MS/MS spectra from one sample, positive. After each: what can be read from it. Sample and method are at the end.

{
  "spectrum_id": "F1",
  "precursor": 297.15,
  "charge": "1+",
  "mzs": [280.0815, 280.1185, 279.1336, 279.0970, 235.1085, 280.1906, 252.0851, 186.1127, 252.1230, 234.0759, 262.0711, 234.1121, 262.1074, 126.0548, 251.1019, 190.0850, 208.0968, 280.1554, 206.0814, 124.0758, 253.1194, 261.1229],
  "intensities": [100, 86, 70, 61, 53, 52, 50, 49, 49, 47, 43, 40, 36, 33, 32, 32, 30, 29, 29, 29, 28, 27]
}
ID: Probably not a sample metabolite as such: calcium adduct ion, CaC10H29N2O3S+. Estimated probability 0.54. Retention time: 41 s.

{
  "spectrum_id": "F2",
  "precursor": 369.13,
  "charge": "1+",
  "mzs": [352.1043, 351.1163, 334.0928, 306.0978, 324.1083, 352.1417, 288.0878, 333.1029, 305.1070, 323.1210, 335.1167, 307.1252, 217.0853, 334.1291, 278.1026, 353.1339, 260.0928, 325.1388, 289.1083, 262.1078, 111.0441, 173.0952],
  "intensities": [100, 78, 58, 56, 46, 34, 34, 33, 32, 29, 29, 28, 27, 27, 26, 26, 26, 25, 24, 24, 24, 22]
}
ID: Unassigned. Retention time: 41 s.

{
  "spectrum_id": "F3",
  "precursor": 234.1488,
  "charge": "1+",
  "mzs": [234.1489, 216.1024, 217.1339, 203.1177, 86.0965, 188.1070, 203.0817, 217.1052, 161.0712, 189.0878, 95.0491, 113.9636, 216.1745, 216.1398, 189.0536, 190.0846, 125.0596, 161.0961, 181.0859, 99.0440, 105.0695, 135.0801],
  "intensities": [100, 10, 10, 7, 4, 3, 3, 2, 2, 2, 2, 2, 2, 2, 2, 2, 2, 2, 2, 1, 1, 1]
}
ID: Small ions: 105.0695 C8H9+, 86.0965 C5H12N+. Retention time: 42 s.

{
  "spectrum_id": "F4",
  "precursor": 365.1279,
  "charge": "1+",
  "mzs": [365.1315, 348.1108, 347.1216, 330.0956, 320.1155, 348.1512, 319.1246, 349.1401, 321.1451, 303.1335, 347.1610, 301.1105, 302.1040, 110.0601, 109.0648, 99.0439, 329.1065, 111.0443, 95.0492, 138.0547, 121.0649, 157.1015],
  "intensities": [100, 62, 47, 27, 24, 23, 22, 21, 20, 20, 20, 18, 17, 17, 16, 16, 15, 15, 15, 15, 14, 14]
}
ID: Likely metal adduct ion. Estimated probability 0.63. Retention time: 42 s.

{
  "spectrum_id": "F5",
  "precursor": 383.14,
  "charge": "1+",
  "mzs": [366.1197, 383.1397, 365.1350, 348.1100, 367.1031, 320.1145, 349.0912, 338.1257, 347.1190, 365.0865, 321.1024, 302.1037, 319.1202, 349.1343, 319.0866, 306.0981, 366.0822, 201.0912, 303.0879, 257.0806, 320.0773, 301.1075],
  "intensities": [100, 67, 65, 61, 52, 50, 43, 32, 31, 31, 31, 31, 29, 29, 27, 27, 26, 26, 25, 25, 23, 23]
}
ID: Unknown. Retention time: 42 s.

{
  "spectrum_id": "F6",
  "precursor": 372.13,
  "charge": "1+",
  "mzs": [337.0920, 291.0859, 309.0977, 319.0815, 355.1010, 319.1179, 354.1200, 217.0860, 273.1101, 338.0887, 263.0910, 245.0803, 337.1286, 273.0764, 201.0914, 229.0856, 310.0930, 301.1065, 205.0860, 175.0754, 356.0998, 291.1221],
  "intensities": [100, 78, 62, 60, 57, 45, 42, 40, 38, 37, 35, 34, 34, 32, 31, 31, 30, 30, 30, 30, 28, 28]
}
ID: No annotation. Retention time: 43 s.

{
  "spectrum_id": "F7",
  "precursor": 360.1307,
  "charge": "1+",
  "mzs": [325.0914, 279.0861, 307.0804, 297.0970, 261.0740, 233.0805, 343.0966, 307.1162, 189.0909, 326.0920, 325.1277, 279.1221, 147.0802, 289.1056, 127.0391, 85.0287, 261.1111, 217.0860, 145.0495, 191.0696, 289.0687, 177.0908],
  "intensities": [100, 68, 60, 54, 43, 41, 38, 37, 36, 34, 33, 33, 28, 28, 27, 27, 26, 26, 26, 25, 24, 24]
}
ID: Small ions: 85.0287 C4H5O2+. Retention time: 44 s.

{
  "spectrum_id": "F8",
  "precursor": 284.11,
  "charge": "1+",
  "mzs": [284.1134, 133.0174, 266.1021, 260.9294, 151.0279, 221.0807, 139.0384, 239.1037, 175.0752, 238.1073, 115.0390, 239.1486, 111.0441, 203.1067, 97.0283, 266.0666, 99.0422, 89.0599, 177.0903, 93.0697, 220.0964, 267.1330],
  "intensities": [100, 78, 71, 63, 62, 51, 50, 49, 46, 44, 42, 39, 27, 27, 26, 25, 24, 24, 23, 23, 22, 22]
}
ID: Small ions: 115.0390 C5H7O3+, 93.0697 C7H9+, 89.0599 C4H9O2+. Retention time: 46 s.

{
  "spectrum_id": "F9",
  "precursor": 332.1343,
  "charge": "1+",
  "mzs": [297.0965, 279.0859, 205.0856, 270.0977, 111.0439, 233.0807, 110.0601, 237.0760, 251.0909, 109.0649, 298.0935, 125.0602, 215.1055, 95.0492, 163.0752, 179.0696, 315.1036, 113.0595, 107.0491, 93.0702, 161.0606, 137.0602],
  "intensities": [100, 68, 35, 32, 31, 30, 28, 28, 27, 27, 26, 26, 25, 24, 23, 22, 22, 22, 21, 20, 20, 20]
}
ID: Small ions: 125.0602 C7H9O2+, 93.0702 C7H9+. Retention time: 46 s.

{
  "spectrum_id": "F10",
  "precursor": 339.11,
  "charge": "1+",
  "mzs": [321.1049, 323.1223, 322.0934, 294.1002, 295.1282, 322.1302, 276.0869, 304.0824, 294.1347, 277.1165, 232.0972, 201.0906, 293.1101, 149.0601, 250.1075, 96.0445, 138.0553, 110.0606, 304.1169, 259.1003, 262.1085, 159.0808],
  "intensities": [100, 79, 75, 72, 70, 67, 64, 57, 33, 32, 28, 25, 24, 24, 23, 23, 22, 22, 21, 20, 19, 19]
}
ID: Small ions: 138.0553 C7H8NO2+, 110.0606 C6H8NO+. Retention time: 46 s.

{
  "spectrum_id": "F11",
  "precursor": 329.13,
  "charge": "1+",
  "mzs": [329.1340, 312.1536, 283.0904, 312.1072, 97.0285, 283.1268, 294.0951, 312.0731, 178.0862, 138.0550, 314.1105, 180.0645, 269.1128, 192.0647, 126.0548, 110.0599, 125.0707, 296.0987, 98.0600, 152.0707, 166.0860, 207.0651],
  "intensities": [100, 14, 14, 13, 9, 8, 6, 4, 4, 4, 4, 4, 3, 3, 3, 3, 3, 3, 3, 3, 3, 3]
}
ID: No confident match or formula. Retention time: 53 s.

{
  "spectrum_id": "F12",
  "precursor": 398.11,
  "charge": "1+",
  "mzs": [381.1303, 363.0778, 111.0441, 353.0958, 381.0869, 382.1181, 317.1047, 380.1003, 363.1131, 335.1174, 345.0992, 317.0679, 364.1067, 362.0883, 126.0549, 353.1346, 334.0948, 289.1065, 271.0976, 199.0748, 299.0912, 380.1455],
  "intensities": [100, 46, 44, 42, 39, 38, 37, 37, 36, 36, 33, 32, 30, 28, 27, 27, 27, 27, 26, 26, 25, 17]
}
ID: No annotation. Retention time: 58 s.

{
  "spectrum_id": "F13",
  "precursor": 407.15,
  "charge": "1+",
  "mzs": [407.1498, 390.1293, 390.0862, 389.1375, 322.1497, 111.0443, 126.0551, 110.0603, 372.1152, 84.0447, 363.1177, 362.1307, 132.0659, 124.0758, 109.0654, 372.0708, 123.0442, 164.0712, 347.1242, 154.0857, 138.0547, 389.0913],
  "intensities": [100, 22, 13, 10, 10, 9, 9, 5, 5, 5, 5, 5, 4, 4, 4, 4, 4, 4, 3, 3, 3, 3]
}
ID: Small ions: 132.0659 C5H10NO3+, 110.0603 C6H8NO+, 109.0654 C7H9O+, 84.0447 C4H6NO+. Retention time: 59 s.

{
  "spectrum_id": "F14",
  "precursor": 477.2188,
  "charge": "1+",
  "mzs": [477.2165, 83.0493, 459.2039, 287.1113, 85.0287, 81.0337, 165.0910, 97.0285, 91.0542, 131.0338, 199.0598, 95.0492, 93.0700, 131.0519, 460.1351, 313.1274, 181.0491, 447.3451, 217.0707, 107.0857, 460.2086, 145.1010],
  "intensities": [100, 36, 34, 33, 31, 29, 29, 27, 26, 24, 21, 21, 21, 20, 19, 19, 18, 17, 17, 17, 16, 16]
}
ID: Small ions: 145.1010 C11H13+, 107.0857 C8H11+, 93.0700 C7H9+, 91.0542 C7H7+, 85.0287 C4H5O2+. Retention time: 59 s.

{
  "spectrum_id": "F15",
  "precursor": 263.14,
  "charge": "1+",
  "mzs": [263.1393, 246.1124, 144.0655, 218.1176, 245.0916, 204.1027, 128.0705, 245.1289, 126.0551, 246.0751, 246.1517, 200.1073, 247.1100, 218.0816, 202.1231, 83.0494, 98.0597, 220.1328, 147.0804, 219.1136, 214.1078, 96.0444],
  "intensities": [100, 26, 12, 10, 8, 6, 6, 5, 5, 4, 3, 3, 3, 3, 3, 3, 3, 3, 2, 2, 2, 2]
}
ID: Small ions: 144.0655 C6H10NO3+, 83.0494 C5H7O+. Retention time: 60 s.

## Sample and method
Source given for the study: environmental samples
Mass spectrometer: Q Exactive
Preparation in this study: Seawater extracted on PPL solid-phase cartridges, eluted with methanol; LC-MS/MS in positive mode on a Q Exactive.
Material: seawater dissolved organic matter
Extract: PPL solid-phase extraction
Method: positive mode
Study: Marine DOM Hawaii K-Bay Survey
Accession: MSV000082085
